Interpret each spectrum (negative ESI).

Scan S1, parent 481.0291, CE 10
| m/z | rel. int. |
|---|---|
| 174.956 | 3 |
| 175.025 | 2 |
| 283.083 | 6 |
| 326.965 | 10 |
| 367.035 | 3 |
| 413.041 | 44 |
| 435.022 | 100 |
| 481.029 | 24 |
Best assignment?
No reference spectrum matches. Ranked ion formulas (unconfirmed): C16H17O15S- (score 0.09, explains 96%). Losses from the precursor: CH2O2 to 435.022.

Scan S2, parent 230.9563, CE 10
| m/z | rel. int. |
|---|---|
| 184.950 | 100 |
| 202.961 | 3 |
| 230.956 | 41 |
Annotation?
Likely inorganic or metal-containing ion.

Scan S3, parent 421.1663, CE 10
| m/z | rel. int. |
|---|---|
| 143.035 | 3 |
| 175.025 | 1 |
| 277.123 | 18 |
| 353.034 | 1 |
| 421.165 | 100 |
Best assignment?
Best ion formula, uncertain: C17H29N2O8S-.
Structure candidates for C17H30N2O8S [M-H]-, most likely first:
  CC(C)(CO)C(O)C(=O)NCCC(=O)NCCSC(=O)CC(O)CCC(=O)O 28%
  other 72%
Annotated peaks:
  m/z 421.165 precursor
  m/z 277.123 C11H21N2O4S- loss of C6H8O4
  m/z 143.035 C6H7O4-

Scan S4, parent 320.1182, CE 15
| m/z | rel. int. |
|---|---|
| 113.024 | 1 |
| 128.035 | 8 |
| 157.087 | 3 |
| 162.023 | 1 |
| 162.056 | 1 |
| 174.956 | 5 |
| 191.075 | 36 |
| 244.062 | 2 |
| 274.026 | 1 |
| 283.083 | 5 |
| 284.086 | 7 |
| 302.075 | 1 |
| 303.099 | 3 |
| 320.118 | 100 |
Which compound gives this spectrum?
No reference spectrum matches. Ranked ion formulas (unconfirmed): C13H22NO6S- (score 0.10, explains 54%). Losses from the precursor: C5H7NO3 to 191.075. Small ions: 128.035 C5H6NO3-.

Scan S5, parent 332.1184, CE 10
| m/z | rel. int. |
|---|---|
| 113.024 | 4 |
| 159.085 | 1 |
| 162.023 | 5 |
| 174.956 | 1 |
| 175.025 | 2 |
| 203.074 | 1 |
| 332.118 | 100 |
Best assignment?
Likely formula C14H23NO6S ([M-H]-, ion C14H22NO6S-). Likely class: Carboxylic acids and derivatives.
Structure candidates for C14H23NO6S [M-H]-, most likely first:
  CC(=O)NC(CSC1CC(=O)OC1CCCCCO)C(=O)O 17%
  other 83%
Annotated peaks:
  m/z 332.118 precursor
  m/z 203.074 C9H15O3S- loss of C5H7NO3
  m/z 175.025 C6H7O6- loss of C8H15NS
  m/z 162.023 C5H8NO3S- loss of C9H14O3
  m/z 159.085 C8H15OS- loss of C6H7NO5
  m/z 113.024 C5H5O3-

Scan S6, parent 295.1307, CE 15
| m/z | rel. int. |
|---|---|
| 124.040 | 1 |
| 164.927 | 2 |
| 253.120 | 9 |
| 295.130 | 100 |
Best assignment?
Likely formula C14H20N2O5 ([M-H]-, ion C14H19N2O5-).
Structure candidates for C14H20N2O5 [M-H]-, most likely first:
  CC(=O)NC(CCCCn1c(C=O)ccc1CO)C(=O)O (in silico) 10%
  other 90%
Annotated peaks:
  m/z 295.130 precursor
  m/z 253.120 C12H17N2O4- loss of C2H2O
  m/z 124.040 C6H6NO2- loss of C8H13NO3

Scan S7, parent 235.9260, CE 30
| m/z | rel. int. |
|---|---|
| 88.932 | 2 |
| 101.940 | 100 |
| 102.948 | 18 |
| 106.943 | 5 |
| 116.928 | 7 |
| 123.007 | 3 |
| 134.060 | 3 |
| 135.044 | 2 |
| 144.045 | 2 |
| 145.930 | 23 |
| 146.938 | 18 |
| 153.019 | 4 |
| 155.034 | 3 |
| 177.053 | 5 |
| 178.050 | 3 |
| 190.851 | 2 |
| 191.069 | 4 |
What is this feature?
Likely inorganic or metal-containing ion.

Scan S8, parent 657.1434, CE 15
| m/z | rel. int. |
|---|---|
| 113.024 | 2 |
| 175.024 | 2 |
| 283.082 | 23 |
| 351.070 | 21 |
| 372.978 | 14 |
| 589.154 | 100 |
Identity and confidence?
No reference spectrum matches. Ranked ion formulas (unconfirmed): C24H34O19P- (score 0.39, explains 100%).

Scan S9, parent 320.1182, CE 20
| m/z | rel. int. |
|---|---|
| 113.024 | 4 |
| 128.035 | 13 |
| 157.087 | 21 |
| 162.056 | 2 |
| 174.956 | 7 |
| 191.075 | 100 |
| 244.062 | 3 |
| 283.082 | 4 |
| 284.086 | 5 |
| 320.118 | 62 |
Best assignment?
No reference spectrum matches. No formula scored well. Losses from the precursor: C5H7NO3 to 191.075. Small ions: 128.035 C5H6NO3-.

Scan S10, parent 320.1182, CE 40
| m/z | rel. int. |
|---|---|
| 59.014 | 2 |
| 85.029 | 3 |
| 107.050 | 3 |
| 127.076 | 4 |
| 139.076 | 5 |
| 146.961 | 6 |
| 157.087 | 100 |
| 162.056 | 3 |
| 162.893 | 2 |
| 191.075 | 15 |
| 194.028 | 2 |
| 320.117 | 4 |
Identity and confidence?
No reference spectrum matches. Ranked ion formulas (unconfirmed): C13H22NO6S- (score 0.31, explains 78%). Losses from the precursor: C5H7NO3 to 191.075.

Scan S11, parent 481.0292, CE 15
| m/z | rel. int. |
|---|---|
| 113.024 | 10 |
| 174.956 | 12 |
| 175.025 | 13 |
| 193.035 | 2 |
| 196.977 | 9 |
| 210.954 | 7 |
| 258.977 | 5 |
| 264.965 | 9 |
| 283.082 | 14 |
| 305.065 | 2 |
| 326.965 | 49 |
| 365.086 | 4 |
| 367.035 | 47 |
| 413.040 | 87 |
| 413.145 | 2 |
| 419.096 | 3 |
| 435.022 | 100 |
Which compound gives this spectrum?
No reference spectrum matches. No formula scored well. Losses from the precursor: CH2O2 to 435.022. Small ions: 113.024 C5H5O3-.

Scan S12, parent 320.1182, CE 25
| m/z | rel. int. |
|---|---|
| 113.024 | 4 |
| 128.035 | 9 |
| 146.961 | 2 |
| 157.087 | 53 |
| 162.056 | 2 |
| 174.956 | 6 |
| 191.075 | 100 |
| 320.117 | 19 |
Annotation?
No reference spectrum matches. No formula scored well. Losses from the precursor: C5H7NO3 to 191.075. Small ions: 128.035 C5H6NO3-.

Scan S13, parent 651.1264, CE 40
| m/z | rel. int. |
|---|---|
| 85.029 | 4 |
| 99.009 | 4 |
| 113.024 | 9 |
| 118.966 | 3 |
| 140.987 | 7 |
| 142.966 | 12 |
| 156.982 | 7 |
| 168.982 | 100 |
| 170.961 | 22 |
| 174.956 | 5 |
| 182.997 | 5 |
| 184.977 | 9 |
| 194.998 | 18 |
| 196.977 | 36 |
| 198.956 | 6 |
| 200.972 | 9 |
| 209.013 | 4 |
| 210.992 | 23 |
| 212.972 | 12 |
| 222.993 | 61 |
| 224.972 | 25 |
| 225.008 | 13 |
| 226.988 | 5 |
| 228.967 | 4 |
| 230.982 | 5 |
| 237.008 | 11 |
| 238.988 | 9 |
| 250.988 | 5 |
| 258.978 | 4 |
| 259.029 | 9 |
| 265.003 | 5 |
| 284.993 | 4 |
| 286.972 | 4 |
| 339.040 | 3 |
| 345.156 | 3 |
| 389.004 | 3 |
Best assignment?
Likely inorganic or metal-containing ion.

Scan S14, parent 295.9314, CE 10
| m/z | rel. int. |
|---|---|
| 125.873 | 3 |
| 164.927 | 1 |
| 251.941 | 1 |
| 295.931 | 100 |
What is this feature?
Likely inorganic or metal-containing ion. A better scan would help confirm this.

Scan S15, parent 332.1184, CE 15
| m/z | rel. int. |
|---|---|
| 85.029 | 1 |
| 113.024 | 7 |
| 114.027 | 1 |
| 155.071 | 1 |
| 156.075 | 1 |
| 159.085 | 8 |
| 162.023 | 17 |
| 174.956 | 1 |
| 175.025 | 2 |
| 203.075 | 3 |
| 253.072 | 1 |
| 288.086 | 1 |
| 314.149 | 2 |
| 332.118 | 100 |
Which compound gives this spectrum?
Likely formula C14H23NO6S ([M-H]-, ion C14H22NO6S-). Likely class: Carboxylic acids and derivatives.
Structure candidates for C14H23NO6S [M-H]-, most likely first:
  CC(=O)NC(CSC1CC(=O)OC1CCCCCO)C(=O)O 17%
  other 83%
Annotated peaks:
  m/z 332.118 precursor
  m/z 253.072 C12H13O6- loss of C2H9NS
  m/z 203.075 C9H15O3S- loss of C5H7NO3
  m/z 175.025 C6H7O6- loss of C8H15NS
  m/z 162.023 C5H8NO3S- loss of C9H14O3
  m/z 159.085 C8H15OS- loss of C6H7NO5
  m/z 155.071 C8H11O3- loss of C6H11NO3S
  m/z 113.024 C5H5O3-
  m/z 85.029 C4H5O2-

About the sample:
Organism listed for the study: Homo sapiens
Title: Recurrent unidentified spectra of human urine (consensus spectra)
